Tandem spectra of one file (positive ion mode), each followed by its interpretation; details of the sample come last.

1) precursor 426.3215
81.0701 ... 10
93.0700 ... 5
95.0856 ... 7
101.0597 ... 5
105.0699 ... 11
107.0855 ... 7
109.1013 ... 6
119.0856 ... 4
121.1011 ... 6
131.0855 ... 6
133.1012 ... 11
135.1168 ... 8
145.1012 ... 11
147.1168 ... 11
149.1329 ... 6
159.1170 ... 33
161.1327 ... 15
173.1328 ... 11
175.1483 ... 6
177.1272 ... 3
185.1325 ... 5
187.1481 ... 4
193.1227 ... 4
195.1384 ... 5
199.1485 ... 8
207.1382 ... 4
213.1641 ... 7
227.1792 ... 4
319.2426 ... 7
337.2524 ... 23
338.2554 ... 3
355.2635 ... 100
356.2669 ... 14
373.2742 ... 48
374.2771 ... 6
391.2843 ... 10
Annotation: Likely Muricholic acid, CC(CCC(=O)O)C1CCC2C3C(O)C(O)C4CC(O)CCC4(C)C3CCC12C (C24H40O5, [M+NH4]+). Likely class: Steroids and steroid derivatives. (p = 0.73). RT 4.7 min.
Peak assignments: 81.0701 C6H9+ | 93.0700 C7H9+ | 95.0856 C7H11+ | 101.0597 C5H9O2+ (*C(C)CCC(=O)O) | 105.0699 C8H9+ | 107.0855 C8H11+ | 109.1013 C8H13+ | 121.1011 C9H13+ | 131.0855 C10H11+ | 133.1012 C10H13+ | 135.1168 C10H15+ | 145.1012 C11H13+ | 147.1168 C11H15+ | 149.1329 C11H17+ | 159.1170 C12H15+ | 161.1327 C12H17+ | 173.1328 C13H17+ | 175.1483 C13H19+ | 185.1325 C14H17+ | 187.1481 C14H19+ | 193.1227 C12H17O2+ | 195.1384 C12H19O2+ | 199.1485 C15H19+ | 207.1382 C13H19O2+ | 213.1641 C16H21+ | 337.2524 C24H33O+ (loss of H11NO4) | 355.2635 C24H35O2+ (loss of H9NO3) | 373.2742 C24H37O3+ (loss of 2 H2O + NH3) | 391.2843 C24H39O4+ (loss of H2O + NH3)
Chance of each structure for C24H40O5 [M+NH4]+: Muricholic acid, CC(CCC(=O)O)C1CCC2C3C(O)C(O)C4CC(O)CCC4(C)C3CCC12C, p=73% | CC(CCC(=O)O)C1CCC2C3C(O)CC4CC(O)CCC4(C)C3C(O)CC12C, p=5% | something else, p=22%

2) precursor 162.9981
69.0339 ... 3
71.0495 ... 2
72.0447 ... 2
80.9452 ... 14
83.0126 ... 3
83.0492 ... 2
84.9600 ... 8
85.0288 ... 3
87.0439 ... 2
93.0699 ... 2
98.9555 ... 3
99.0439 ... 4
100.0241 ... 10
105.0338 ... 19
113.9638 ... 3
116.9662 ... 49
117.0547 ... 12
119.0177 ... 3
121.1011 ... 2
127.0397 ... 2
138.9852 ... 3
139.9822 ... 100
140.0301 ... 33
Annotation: Likely inorganic or metal-containing ion. This scan alone may not settle the call. (p = 0.78). RT 4.7 min.

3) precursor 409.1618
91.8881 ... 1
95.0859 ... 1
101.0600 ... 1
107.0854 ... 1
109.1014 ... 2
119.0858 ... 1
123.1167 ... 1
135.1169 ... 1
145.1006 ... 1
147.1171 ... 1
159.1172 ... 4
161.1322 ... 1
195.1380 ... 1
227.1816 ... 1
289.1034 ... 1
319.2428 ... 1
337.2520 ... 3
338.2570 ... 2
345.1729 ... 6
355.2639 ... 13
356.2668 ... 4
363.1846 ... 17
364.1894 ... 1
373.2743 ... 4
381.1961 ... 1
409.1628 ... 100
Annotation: Tentative composition C22H26NaO6+. Another ion of the same compound would help confirm this. RT 4.7 min.

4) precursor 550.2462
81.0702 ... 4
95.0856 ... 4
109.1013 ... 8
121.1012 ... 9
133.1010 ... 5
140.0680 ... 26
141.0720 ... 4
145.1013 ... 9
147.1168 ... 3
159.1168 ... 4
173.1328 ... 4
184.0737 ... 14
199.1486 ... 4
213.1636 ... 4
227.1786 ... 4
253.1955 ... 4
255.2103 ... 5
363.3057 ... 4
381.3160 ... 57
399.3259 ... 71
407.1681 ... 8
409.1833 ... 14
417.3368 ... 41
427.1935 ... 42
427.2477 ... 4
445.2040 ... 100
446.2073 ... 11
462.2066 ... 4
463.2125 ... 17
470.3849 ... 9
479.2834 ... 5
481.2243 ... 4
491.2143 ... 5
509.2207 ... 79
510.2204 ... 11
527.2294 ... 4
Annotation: Fragments with one fitting formula: 145.1013 C11H13+, 133.1010 C10H13+, 121.1012 C9H13+, 109.1013 C8H13+. RT 4.7 min.

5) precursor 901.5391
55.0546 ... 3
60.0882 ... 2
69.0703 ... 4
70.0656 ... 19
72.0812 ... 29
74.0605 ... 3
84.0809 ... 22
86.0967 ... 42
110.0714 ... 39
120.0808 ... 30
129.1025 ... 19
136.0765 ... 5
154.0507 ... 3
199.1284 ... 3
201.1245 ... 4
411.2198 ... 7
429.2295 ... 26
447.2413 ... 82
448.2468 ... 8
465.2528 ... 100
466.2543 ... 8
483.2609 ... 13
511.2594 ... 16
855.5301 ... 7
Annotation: Fragments with one fitting formula: 129.1025 C6H13N2O+, 120.0808 C8H10N+, 110.0714 C5H8N3+, 86.0967 C5H12N+, 84.0809 C5H10N+, 72.0812 C4H10N+, 70.0656 C4H8N+. Often a marker: 120.0808 (phenylalanine immonium), 110.0714 (histidine immonium), 86.0967 (leucine or isoleucine immonium); isomers are possible. RT 4.7 min.

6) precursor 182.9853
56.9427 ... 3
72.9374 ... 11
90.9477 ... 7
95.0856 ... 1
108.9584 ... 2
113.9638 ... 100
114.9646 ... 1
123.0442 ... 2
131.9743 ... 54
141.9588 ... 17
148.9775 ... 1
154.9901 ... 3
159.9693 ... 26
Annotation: Likely inorganic or metal-containing ion. (p = 0.80). RT 4.8 min.

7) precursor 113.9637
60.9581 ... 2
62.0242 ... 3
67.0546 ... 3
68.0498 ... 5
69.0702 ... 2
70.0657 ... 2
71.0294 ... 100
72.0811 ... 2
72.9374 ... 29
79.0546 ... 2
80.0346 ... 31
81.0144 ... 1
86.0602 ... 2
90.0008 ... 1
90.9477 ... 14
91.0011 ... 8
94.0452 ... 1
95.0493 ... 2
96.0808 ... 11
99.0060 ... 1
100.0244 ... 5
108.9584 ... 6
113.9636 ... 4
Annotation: Likely iron adduct ion: FeC2H4NO+. This scan alone may not settle the call. (p = 0.95). RT 4.8 min.

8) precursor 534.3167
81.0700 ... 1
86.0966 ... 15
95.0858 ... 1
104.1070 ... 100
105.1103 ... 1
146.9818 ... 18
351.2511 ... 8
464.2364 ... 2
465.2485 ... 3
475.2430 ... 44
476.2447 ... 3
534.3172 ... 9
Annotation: A weak lead: LPC 16:0;O, C24H50NO8P, [M+Na]+. (p = 0.97). RT 4.8 min.
Peak assignments: 86.0966 C5H12N+ | 104.1070 C5H14NO+ | 146.9818 C2H5NaO4P+ | 351.2511 C19H36NaO4+ | 475.2430 C21H41NaO8P+ (loss of C3H9N) | 534.3172 precursor

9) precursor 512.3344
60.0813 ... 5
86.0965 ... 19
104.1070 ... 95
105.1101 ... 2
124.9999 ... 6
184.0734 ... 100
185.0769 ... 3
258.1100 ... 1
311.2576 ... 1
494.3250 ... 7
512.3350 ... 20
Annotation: A weak lead: LPC 16:0;O, C24H50NO8P, [M+H]+. (p = 0.99). RT 4.8 min.
Peak assignments: 60.0813 C3H10N+ | 86.0965 C5H12N+ | 104.1070 C5H14NO+ | 124.9999 C2H6O4P+ | 184.0734 C5H15NO4P+ | 494.3250 C24H49NO7P+ (loss of H2O) | 512.3350 precursor

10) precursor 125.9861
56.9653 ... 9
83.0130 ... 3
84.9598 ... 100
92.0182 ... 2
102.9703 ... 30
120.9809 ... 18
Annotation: Likely calcium adduct ion: CaC3H4NO2+. (p = 0.65). RT 4.8 min.

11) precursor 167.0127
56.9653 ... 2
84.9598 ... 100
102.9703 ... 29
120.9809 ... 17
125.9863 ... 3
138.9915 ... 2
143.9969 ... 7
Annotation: Likely inorganic or metal-containing ion. (p = 0.80). RT 4.9 min.

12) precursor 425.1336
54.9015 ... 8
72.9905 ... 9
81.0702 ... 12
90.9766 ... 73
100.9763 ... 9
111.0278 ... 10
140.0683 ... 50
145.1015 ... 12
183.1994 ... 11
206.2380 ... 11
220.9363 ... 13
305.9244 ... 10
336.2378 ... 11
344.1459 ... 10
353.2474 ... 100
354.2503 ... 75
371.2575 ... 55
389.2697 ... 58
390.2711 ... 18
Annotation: Fragments with one fitting formula: 145.1015 C11H13+, 81.0702 C6H9+. RT 4.9 min.

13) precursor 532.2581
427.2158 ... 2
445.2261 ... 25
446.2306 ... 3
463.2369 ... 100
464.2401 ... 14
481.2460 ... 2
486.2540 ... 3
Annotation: Ranked ion formulas (unconfirmed): C25H42NO9S+ (100% of fragment height). RT 4.9 min.

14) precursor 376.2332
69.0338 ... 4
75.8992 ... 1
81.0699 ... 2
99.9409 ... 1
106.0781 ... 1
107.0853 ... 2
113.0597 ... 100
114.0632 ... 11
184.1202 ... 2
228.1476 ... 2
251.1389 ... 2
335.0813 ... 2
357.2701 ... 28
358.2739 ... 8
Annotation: Tentative composition C18H34NO7+. (p = 0.64). RT 4.9 min.
Peak assignments: 113.0597 C6H9O2+

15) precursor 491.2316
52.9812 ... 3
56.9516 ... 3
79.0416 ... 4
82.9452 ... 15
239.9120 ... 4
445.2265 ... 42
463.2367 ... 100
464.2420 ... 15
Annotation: Neutral losses: CO to 463.2367, CH2O2 to 445.2265. Ranked ion formulas (unconfirmed): C32H31N2O3+ (59% of fragment height). RT 4.9 min.

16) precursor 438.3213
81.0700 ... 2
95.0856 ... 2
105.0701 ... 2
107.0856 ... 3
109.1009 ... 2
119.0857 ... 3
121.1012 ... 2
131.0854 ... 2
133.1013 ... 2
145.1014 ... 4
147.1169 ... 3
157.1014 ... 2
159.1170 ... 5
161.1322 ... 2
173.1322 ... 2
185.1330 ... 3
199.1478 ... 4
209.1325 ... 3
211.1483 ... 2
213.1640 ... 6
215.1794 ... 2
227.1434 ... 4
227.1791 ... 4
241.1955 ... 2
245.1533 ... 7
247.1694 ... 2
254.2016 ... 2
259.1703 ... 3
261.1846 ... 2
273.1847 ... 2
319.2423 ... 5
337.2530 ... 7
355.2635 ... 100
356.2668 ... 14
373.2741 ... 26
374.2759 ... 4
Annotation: Tentative composition C25H44NO5+. (p = 0.59). RT 5.0 min.
Peak assignments: 145.1014 C11H13+ | 159.1170 C12H15+ | 199.1478 C15H19+ | 213.1640 C16H21+ | 319.2423 C24H31+ | 337.2530 C24H33O+ | 355.2635 C24H35O2+ (loss of CH9NO3) | 373.2741 C24H37O3+ (loss of CH7NO2)
